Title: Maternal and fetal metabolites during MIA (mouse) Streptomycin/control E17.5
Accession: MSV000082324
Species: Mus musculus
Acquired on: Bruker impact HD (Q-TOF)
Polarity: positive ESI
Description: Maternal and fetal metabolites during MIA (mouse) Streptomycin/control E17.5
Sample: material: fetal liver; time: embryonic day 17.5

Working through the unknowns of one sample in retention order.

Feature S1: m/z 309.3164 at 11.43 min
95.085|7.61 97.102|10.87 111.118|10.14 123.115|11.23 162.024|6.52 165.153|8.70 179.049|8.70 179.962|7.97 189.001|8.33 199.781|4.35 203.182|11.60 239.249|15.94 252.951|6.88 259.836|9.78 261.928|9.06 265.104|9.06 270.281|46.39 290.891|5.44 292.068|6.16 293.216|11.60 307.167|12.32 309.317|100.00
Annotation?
By mass alone: 111.118 C8H15+, 97.102 C7H13+.

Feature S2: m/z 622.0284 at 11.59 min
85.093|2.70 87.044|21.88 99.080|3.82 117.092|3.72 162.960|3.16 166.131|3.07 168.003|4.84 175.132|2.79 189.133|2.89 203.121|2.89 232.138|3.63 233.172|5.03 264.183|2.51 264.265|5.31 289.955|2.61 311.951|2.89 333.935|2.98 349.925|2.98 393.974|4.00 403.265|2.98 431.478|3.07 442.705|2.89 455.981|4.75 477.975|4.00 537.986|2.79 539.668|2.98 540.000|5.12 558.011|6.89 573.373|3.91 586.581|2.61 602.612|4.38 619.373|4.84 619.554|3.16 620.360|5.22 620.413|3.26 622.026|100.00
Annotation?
Mass differences fit CH2O2 + H2O to 558.011. By mass alone: 87.044 C4H7O2+.

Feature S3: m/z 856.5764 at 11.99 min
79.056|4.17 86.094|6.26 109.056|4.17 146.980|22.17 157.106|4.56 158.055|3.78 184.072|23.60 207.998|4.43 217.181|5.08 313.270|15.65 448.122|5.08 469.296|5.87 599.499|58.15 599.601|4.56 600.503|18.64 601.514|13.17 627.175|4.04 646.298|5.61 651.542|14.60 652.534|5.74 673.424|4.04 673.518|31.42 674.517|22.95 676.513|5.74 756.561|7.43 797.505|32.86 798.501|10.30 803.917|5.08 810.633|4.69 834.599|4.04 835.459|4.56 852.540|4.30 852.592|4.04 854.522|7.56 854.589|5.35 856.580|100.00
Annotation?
Mass differences fit C3H9N to 797.505. Tentatively the lipid PC 40:7 (C48H82NO8P, [M+Na]+). What was isolated is the M+2 isotope of that ion. Confidence 0.64.
